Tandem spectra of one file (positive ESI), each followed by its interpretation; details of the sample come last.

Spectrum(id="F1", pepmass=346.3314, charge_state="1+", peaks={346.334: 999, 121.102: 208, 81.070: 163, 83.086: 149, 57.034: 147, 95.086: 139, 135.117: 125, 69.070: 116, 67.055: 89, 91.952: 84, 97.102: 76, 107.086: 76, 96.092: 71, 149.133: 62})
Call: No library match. Formula candidates: C20H44NO3+ 0.60. Under C20H44NO3+: main product ions: 149.133 C11H17+, 135.117 C10H15+, 121.102 C9H13+, 107.086 C8H11+, 97.102 C7H13+, 95.086 C7H11+, 83.086 C6H11+, 81.070 C6H9+, 69.070 C5H9+, 67.055 C5H7+, 57.034 C3H5O+. It comes off at 13.4 min. CE 27.5.

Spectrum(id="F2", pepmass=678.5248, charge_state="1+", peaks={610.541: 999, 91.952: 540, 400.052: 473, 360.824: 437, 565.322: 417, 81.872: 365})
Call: Reads as inorganic or metal-containing ion. It comes off at 13.4 min. CE 27.5.

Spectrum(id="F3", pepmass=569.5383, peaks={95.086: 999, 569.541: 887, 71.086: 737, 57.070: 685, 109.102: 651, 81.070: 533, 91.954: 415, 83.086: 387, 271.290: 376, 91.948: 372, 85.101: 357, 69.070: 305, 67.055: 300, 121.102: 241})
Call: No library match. Formula: undetermined. It comes off at 13.4 min. CE 27.5.

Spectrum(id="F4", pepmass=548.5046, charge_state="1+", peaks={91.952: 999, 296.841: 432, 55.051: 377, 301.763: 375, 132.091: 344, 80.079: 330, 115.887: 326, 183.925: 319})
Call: Reads as inorganic or metal-containing ion. It comes off at 13.6 min. CE 27.5.

Spectrum(id="F5", pepmass=565.5688, charge_state="1+", peaks={282.280: (999, "C18H36NO+"), 310.311: (983, "C20H40NO+"), 299.307: (311, "C18H39N2O+"), 309.327: (308, "C20H41N2+"), 327.338: (284, "C20H43N2O+"), 281.296: (283, "C18H37N2+"), 91.953: 24, 565.569: (22, "C36H73N2O2+ (precursor)")})
Call: [M+H]+ of C36H72N2O2; probably N-[2-(hexadecanoylamino)ethyl]octadecanamide, CCCCCCCCCCCCCCCCCC(=O)NCCNC(=O)CCCCCCCCCCCCCCC or a near isomer. Class: Fatty Acyls. It comes off at 13.8 min. CE 27.5.
Candidates for C36H72N2O2 [M+H]+, with the chance of each: 73% N-[2-(hexadecanoylamino)ethyl]octadecanamide, CCCCCCCCCCCCCCCCCC(=O)NCCNC(=O)CCCCCCCCCCCCCCC; 27% none of these

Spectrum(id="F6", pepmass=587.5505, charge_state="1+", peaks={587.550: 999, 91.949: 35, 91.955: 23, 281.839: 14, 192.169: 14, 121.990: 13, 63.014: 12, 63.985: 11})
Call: Composition C36H72N2NaO2+; not identified further. This ion alone may not settle the call. It comes off at 13.8 min. CE 27.5.

Spectrum(id="F7", pepmass=663.4531, charge_state="1+", peaks={495.267: (999, "C30H40O4P+"), 551.328: (421, "C34H48O4P+"), 91.953: 327, 439.206: (310, "C26H32O4P+"), 643.831: 146, 607.387: 141, 566.902: 136, 402.035: 109, 107.067: 108, 190.111: 106})
Call: Tentatively Tris(2,4-di-tert-butylphenyl)phosphate, CC(C)(C)c1ccc(OP(=O)(Oc2ccc(C(C)(C)C)cc2C(C)(C)C)Oc2ccc(C(C)(C)C)cc2C(C)(C)C)c(C(C)(C)C)c1 (C42H63O4P, [M+H]+). This scan alone may not settle the call. It comes off at 14.3 min. CE 27.5.
Candidates for C42H63O4P [M+H]+, with the chance of each: 64% Tris(2,4-di-tert-butylphenyl)phosphate, CC(C)(C)c1ccc(OP(=O)(Oc2ccc(C(C)(C)C)cc2C(C)(C)C)Oc2ccc(C(C)(C)C)cc2C(C)(C)C)c(C(C)(C)C)c1; 6% tris(3,5-ditert-butylphenyl) phosphate, CC(C)(C)c1cc(OP(=O)(Oc2cc(C(C)(C)C)cc(C(C)(C)C)c2)Oc2cc(C(C)(C)C)cc(C(C)(C)C)c2)cc(C(C)(C)C)c1; 30% none of these

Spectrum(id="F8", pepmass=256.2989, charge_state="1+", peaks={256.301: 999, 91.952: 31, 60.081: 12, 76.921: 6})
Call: Composition C17H38N+; not identified further. This scan alone may not settle the call. It comes off at 14.3 min. CE 27.5.

Spectrum(id="F9", pepmass=548.5023, charge_state="1+", peaks={107.050: (999, "C7H7O+"), 149.061: (939, "C9H9O2+"), 167.071: (336, "C9H11O3+"), 91.949: 242, 91.955: 187, 195.040: 123, 75.106: 102, 57.070: (96, "C4H9+"), 74.983: 91})
Call: [M+NH4]+ of C35H62O3; probably Irganox 1076, CCCCCCCCCCCCCCCCCCOC(=O)CCc1cc(C(C)(C)C)c(O)c(C(C)(C)C)c1 or a near isomer. Class: Fatty Acyls. It comes off at 14.4 min. CE 27.5.
Candidates for C35H62O3 [M+NH4]+, with the chance of each: 23% hexacosyl 3-(4-hydroxyphenyl)propanoate, CCCCCCCCCCCCCCCCCCCCCCCCCCOC(=O)CCc1ccc(O)cc1; 22% Irganox 1076, CCCCCCCCCCCCCCCCCCOC(=O)CCc1cc(C(C)(C)C)c(O)c(C(C)(C)C)c1; 55% none of these

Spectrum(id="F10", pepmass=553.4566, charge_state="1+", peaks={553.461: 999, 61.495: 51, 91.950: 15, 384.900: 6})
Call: Composition C35H62NaO3+; not identified further. This ion alone may not settle the call. It comes off at 14.5 min. CE 27.5.

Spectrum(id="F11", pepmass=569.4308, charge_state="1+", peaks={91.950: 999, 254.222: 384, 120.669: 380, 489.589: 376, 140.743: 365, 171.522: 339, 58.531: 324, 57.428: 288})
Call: Composition C35H62KO3+; not identified further. This ion alone may not settle the call. Some main peaks are unassigned, so the spectrum may be mixed. It comes off at 14.5 min. CE 27.5.

Spectrum(id="F12", pepmass=475.4128, charge_state="1+", peaks={107.050: (999, "C7H7O+"), 149.060: (504, "C9H9O2+"), 163.113: (121, "C11H15O+"), 57.070: (86, "C4H9+"), 71.086: (60, "C5H11+"), 167.071: (45, "C9H11O3+"), 121.065: 36, 91.952: 35, 85.102: 29, 468.664: 23})
Call: [M+H]+ of C31H54O3; probably octadecyl 3-(3-tert-butyl-4-hydroxyphenyl)propanoate, CCCCCCCCCCCCCCCCCCOC(=O)CCc1ccc(O)c(C(C)(C)C)c1 or a near isomer. Class: Fatty Acyls. It comes off at 14.5 min. CE 27.5.
Candidates for C31H54O3 [M+H]+, with the chance of each: 71% octadecyl 3-(3-tert-butyl-4-hydroxyphenyl)propanoate, CCCCCCCCCCCCCCCCCCOC(=O)CCc1ccc(O)c(C(C)(C)C)c1; 4% tetradecyl 3-(3,5-ditert-butyl-4-hydroxyphenyl)propanoate, CCCCCCCCCCCCCCOC(=O)CCc1cc(C(C)(C)C)c(O)c(C(C)(C)C)c1; 25% none of these

Spectrum(id="F13", pepmass=419.3502, charge_state="1+", peaks={107.050: (999, "C7H7O+"), 149.060: (118, "C9H9O2+"), 57.070: (57, "C4H9+"), 71.086: (55, "C5H11+"), 85.102: 39, 121.065: 35})
Call: Likely formula C27H46O3 ([M+H]+, ion C27H47O3+). Class: Fatty Acyls. It comes off at 14.5 min. CE 27.5.
Candidates for C27H46O3 [M+H]+, with the chance of each: 29% octadecyl 3-(4-hydroxyphenyl)propanoate, CCCCCCCCCCCCCCCCCCOC(=O)CCc1ccc(O)cc1; 71% none of these

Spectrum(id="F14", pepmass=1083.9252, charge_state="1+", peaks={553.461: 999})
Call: Composition C70H124NaO6+; not identified further. This ion alone may not settle the call. Some main peaks are unassigned, so the spectrum may be mixed. It comes off at 14.5 min. CE 27.5.

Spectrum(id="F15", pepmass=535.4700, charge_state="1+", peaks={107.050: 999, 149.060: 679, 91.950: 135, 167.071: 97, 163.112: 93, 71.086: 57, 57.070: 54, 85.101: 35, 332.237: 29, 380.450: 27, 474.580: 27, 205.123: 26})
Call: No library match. Formula candidates: C34H63O4+ 0.73; C32H64NaO4+ 0.09. Under C34H63O4+: fragments: 167.071 C9H11O3+, 163.112 C11H15O+, 149.060 C9H9O2+, 107.050 C7H7O+, 71.086 C5H11+, 57.070 C4H9+. It comes off at 14.5 min. CE 27.5.

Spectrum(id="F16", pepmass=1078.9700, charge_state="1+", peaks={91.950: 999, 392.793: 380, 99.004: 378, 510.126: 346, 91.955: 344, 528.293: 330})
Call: Composition C70H128NO6+; not identified further. This ion alone may not settle the call. Some main peaks are unassigned, so the spectrum may be mixed. It comes off at 14.6 min. CE 27.5.

Spectrum(id="F17", pepmass=531.4753, charge_state="1+", peaks={107.050: (999, "C7H7O+"), 149.060: (645, "C9H9O2+"), 91.950: 235, 167.071: (117, "C9H11O3+"), 395.203: 105, 494.017: 104, 121.101: (100, "C9H13+"), 57.070: (88, "C4H9+"), 113.134: 87})
Call: [M+H]+ of C35H62O3; probably Irganox 1076, CCCCCCCCCCCCCCCCCCOC(=O)CCc1cc(C(C)(C)C)c(O)c(C(C)(C)C)c1 or a near isomer. Class: Fatty Acyls. It comes off at 14.6 min. CE 27.5.
Candidates for C35H62O3 [M+H]+, with the chance of each: 73% Irganox 1076, CCCCCCCCCCCCCCCCCCOC(=O)CCc1cc(C(C)(C)C)c(O)c(C(C)(C)C)c1; 4% octadecyl 3-[3,5-di(butan-2-yl)-4-hydroxyphenyl]propanoate, CCCCCCCCCCCCCCCCCCOC(=O)CCc1cc(C(C)CC)c(O)c(C(C)CC)c1; 23% none of these

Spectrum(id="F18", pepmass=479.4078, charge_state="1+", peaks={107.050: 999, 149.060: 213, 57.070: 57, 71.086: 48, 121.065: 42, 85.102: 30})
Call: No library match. Formula candidates: C30H55O4+ 0.83. Under C30H55O4+: peaks explained: 149.060 C9H9O2+, 121.065 C8H9O+, 107.050 C7H7O+, 71.086 C5H11+, 57.070 C4H9+. It comes off at 14.6 min. CE 27.5.

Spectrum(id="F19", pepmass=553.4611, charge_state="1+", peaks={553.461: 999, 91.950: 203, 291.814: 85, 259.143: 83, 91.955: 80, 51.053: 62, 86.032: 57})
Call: Best ion formula, uncertain: C35H62NaO3+. This ion alone may not settle the call. It comes off at 14.8 min. CE 27.5.

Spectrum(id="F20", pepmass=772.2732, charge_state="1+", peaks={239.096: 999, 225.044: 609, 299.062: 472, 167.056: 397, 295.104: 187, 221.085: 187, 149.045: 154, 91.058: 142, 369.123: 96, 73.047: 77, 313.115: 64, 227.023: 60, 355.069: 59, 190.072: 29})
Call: Reads as siloxane background ion. It comes off at 15.0 min. CE 27.5.

Spectrum(id="F21", pepmass=663.4523, charge_state="1+", peaks={495.268: (999, "C30H40O4P+"), 551.336: 423, 439.206: (198, "C26H32O4P+"), 91.955: 195, 91.949: 193, 446.319: 98, 278.900: 89, 163.913: 83, 50.901: 64, 60.004: 61})
Call: [M+H]+ of C42H63O4P, probably Tris(2,4-di-tert-butylphenyl)phosphate, CC(C)(C)c1ccc(OP(=O)(Oc2ccc(C(C)(C)C)cc2C(C)(C)C)Oc2ccc(C(C)(C)C)cc2C(C)(C)C)c(C(C)(C)C)c1. This scan alone may not settle the call. It comes off at 15.0 min. CE 27.5.
Candidates for C42H63O4P [M+H]+, with the chance of each: 74% Tris(2,4-di-tert-butylphenyl)phosphate, CC(C)(C)c1ccc(OP(=O)(Oc2ccc(C(C)(C)C)cc2C(C)(C)C)Oc2ccc(C(C)(C)C)cc2C(C)(C)C)c(C(C)(C)C)c1; 4% tris(3,5-ditert-butylphenyl) phosphate, CC(C)(C)c1cc(OP(=O)(Oc2cc(C(C)(C)C)cc(C(C)(C)C)c2)Oc2cc(C(C)(C)C)cc(C(C)(C)C)c2)cc(C(C)(C)C)c1; 22% none of these

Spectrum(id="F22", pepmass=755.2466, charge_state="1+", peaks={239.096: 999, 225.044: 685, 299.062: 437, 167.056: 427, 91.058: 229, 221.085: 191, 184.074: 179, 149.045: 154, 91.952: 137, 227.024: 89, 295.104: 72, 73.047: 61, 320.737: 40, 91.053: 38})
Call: Reads as siloxane background ion. It comes off at 15.1 min. CE 27.5.

Spectrum(id="F23", pepmass=529.4637, charge_state="1+", peaks={165.055: (999, "C9H9O3+"), 221.118: (631, "C13H17O3+"), 259.170: (428, "C17H23O2+"), 147.045: (221, "C9H7O2+"), 203.107: (201, "C13H15O2+"), 57.070: (186, "C4H9+"), 91.950: 120, 71.086: (75, "C5H11+"), 167.108: (56, "C10H15O2+"), 303.200: 56, 283.793: 55, 353.179: 54})
Call: [M+H]+ of C35H60O3; a weak lead is CCCCCCCCCCCCCCCCCCOC(=O)C=Cc1cc(C(C)(C)C)c(O)c(C(C)(C)C)c1 or something close to it. Class: Fatty Acyls. It comes off at 15.3 min. CE 27.5.
Candidates for C35H60O3 [M+H]+, with the chance of each: 69% CCCCCCCCCCCCCCCCCCOC(=O)C=Cc1cc(C(C)(C)C)c(O)c(C(C)(C)C)c1; 31% none of these

Spectrum(id="F24", pepmass=569.4539, charge_state="1+", peaks={569.456: (999, "C35H62NaO4+ (precursor)"), 513.394: (255, "C31H54NaO4+"), 512.387: 220, 244.144: 149, 457.331: (111, "C27H46NaO4+"), 91.952: 70, 326.722: 38, 444.145: 28, 347.292: (28, "C21H40NaO2+")})
Call: Best ion formula, uncertain: C35H62NaO4+. It comes off at 15.5 min. CE 27.5.

Spectrum(id="F25", pepmass=473.3988, charge_state="1+", peaks={161.096: (999, "C11H13O+"), 207.103: (351, "C12H15O3+"), 91.950: 290, 177.948: 198})
Call: [M+H]+ of C31H52O3; a weak lead is alpha-TOCHOPHERYL ACETATE, CC(=O)Oc1c(C)c(C)c2c(c1C)CCC(C)(CCCC(C)CCCC(C)CCCC(C)C)O2 or something close to it. It comes off at 15.5 min. CE 27.5.
Candidates for C31H52O3 [M+H]+, with the chance of each: 45% alpha-TOCHOPHERYL ACETATE, CC(=O)Oc1c(C)c(C)c2c(c1C)CCC(C)(CCCC(C)CCCC(C)CCCC(C)C)O2; 10% CC(=CCCC(C)CCCC(C)CCCC(C)C)CCc1c(C)c(CC(=O)O)c(C)c(C)c1O; 8% Cc1c(C)c2c(c(C)c1CC(=O)O)CCC(C)(CCCC(C)CCCC(C)CCCC(C)C)O2; 6% C=C(CCCC(C)CCCC(C)CCCC(C)C)CCc1c(C)c(C(C)C(=O)O)cc(C)c1O; 4% CCCCCCCCCCCCCCCCC1(C)CCc2c(C)c(OC(C)=O)c(C)c(C)c2O1; 27% none of these

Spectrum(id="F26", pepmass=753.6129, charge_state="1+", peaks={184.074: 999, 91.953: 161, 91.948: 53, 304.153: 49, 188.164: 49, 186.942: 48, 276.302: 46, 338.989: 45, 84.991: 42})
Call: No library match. Formula candidates: C40H86N2O8P+ 0.14. It comes off at 15.5 min. CE 27.5.

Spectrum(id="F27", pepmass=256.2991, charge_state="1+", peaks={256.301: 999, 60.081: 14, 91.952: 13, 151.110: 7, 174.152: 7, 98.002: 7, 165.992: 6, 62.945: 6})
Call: [M]+ of C17H38N; a weak lead is Trimethyltetradecylammonium, CCCCCCCCCCCCCC[N+](C)(C)C or something close to it. It comes off at 15.6 min. CE 27.5.

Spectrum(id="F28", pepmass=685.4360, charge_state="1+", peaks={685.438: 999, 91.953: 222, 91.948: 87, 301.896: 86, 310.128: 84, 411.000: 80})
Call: Composition C42H63NaO4P+; not identified further. This ion alone may not settle the call. It comes off at 15.7 min. CE 27.5.

Spectrum(id="F29", pepmass=647.4580, charge_state="1+", peaks={647.461: (999, "C42H64O3P+ (precursor)"), 441.293: 209, 347.178: (118, "C20H28O3P+"), 57.070: (66, "C4H9+"), 71.940: 53, 291.115: (44, "C16H20O3P+"), 147.117: (43, "C11H15+"), 591.399: (40, "C38H56O3P+"), 189.164: (31, "C14H21+"), 385.230: 31, 403.242: (21, "C24H36O3P+"), 71.936: 9, 91.954: 9, 91.948: 8})
Call: Tentatively Irgafos 168, CC(C)(C)c1ccc(OP(Oc2ccc(C(C)(C)C)cc2C(C)(C)C)Oc2ccc(C(C)(C)C)cc2C(C)(C)C)c(C(C)(C)C)c1 (C42H63O3P, [M+H]+). Class: Benzene and substituted derivatives. It comes off at 15.7 min. CE 27.5.
Candidates for C42H63O3P [M+H]+, with the chance of each: 60% Irgafos 168, CC(C)(C)c1ccc(OP(Oc2ccc(C(C)(C)C)cc2C(C)(C)C)Oc2ccc(C(C)(C)C)cc2C(C)(C)C)c(C(C)(C)C)c1; 7% tris(3,5-ditert-butylphenyl) phosphite, CC(C)(C)c1cc(OP(Oc2cc(C(C)(C)C)cc(C(C)(C)C)c2)Oc2cc(C(C)(C)C)cc(C(C)(C)C)c2)cc(C(C)(C)C)c1; 33% none of these

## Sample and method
Instrument: Thermo Q Exactive Orbitrap
Run type: blank
Title: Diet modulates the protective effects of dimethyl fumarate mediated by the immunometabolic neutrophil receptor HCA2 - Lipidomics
